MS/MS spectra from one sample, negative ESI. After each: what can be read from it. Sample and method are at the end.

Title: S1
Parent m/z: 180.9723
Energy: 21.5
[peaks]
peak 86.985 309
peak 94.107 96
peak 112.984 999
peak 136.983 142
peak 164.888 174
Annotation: Likely inorganic or metal-containing ion. Retention 25.6 min.

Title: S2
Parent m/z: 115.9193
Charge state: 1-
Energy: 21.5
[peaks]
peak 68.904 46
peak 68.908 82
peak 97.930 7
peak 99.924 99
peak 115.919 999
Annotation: Likely inorganic or metal-containing ion. Retention 25.6 min.

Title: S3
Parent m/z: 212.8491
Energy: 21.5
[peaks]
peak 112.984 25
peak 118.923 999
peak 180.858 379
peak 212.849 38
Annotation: Likely inorganic or metal-containing ion. The spectrum may be mixed. Retention 25.6 min.

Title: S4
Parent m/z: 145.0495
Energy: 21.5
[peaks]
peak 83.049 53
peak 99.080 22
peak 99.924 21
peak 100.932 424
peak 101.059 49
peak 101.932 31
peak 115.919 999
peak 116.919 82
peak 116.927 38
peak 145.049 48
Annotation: Likely inorganic or metal-containing ion. The spectrum may be mixed. Retention 25.6 min.

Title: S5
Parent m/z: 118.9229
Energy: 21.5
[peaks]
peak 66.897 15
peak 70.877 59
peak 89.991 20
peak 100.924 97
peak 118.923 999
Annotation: Likely inorganic or metal-containing ion. The spectrum may be mixed. Retention 25.6 min.

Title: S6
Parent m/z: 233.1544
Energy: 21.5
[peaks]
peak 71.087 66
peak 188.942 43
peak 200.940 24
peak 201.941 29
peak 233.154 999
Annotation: Best ion formula, uncertain: C15H21O2-. Retention 25.6 min.

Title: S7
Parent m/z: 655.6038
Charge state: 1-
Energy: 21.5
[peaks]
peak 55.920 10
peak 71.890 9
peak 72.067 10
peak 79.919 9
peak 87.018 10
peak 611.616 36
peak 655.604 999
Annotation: Likely inorganic or metal-containing ion. Retention 25.6 min.

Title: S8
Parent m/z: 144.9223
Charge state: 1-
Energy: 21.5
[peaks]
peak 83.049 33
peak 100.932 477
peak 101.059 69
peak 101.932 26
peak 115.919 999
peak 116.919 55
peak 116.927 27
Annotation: Likely inorganic or metal-containing ion. Retention 25.6 min.

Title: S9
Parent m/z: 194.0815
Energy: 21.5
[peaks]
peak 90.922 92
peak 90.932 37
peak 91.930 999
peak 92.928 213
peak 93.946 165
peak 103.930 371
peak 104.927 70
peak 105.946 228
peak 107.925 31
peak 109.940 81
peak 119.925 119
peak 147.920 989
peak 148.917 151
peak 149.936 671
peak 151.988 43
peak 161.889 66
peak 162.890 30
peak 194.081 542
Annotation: Likely inorganic or metal-containing ion. The spectrum may be mixed. Retention 25.6 min.

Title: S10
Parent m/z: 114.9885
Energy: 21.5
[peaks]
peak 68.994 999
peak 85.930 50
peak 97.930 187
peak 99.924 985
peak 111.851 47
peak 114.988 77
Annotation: Likely inorganic or metal-containing ion. A better scan would help confirm this. The spectrum may be mixed. Retention 25.6 min.

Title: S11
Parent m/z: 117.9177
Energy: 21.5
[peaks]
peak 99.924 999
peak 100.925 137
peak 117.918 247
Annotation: Likely inorganic or metal-containing ion. A better scan would help confirm this. The spectrum may be mixed. Retention 25.6 min.

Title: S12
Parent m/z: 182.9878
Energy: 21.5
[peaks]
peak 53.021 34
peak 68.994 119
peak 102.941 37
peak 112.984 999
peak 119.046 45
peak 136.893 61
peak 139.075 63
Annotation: Likely inorganic or metal-containing ion. A better scan would help confirm this. Retention 25.6 min.

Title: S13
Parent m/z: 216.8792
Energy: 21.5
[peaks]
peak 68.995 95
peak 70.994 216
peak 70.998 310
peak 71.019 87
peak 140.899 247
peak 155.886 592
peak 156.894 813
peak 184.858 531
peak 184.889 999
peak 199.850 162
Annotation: Likely inorganic or metal-containing ion. Retention 25.6 min.

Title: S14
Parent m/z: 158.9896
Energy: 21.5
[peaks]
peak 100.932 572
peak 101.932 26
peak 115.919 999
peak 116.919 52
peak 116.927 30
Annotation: Likely inorganic or metal-containing ion. The spectrum may be mixed. Retention 25.6 min.

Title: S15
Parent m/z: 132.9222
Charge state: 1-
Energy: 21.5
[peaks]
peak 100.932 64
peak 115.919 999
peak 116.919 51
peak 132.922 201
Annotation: Likely inorganic or metal-containing ion. A better scan would help confirm this. Retention 25.6 min.

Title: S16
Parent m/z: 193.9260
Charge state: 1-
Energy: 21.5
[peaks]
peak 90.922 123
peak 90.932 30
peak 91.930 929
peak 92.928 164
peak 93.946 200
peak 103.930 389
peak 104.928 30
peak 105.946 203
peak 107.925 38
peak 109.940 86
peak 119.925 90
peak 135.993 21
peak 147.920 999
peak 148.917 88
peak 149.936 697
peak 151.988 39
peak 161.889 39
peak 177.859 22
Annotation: Likely inorganic or metal-containing ion. Retention 25.6 min.

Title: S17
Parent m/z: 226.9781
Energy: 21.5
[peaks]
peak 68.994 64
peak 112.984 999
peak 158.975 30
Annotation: Likely inorganic or metal-containing ion. A better scan would help confirm this. Retention 25.6 min.

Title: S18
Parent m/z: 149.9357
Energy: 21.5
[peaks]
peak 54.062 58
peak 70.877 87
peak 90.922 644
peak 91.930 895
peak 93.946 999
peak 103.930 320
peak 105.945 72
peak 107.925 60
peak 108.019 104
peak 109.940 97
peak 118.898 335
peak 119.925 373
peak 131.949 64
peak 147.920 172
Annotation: Likely inorganic or metal-containing ion. Retention 25.6 min.

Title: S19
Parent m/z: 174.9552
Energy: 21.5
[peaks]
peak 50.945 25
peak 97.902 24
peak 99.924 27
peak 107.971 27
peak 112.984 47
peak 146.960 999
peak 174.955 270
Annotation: Mass differences fit CO to 146.960. Best ion formula, uncertain: C4ClN2O4-. Retention 25.6 min.
Ranked candidates for C4HClN2O4 [M-H]-: 1-chloro-1,3-diazinane-2,4,5,6-tetrone, O=C1NC(=O)N(Cl)C(=O)C1=O, p=13%; O=C1NC(=O)C(=O)N(Cl)C1=O (in silico), p=9%; none of these, p=78%

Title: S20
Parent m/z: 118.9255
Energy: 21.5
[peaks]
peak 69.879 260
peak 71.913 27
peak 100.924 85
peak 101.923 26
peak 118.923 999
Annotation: Likely inorganic or metal-containing ion. The spectrum may be mixed. Retention 25.6 min.

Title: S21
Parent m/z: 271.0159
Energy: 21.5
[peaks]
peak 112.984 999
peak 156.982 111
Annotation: Likely inorganic or metal-containing ion. A better scan would help confirm this. Retention 25.6 min.

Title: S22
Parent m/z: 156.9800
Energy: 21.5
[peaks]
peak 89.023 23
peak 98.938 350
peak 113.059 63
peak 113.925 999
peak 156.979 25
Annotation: Likely inorganic or metal-containing ion. Retention 25.6 min.

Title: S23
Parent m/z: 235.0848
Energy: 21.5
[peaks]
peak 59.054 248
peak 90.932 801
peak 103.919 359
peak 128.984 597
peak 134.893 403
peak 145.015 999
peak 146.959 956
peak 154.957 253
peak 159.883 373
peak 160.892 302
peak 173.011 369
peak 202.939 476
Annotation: Likely inorganic or metal-containing ion. A better scan would help confirm this. Retention 25.7 min.

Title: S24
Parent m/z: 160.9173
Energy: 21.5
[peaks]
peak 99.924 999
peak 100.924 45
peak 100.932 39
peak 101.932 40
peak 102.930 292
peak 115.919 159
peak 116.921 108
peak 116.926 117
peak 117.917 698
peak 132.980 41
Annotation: Likely inorganic or metal-containing ion. The spectrum may be mixed. Retention 25.7 min.

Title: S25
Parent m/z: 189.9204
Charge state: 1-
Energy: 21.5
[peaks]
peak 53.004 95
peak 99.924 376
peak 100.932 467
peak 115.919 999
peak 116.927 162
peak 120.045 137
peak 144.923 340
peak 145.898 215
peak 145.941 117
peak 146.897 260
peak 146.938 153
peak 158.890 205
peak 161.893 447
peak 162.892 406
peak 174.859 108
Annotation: Likely inorganic or metal-containing ion. Retention 25.7 min.

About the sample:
Organism or sample type: Solanum lycopersicum
Instrument: Thermo Q Exactive Plus Orbitrap
Sample metadata: extract: isopropanol/chloroform/methanol lipid extraction; strain: Moneymaker; method: C30 reversed phase, negative mode; material: roots; treatment: hypoxia (48 h waterlogging); chromatography: Reversed phase; Thermo Accucore C30 (150 x 2.1mm,2.6um)
Title: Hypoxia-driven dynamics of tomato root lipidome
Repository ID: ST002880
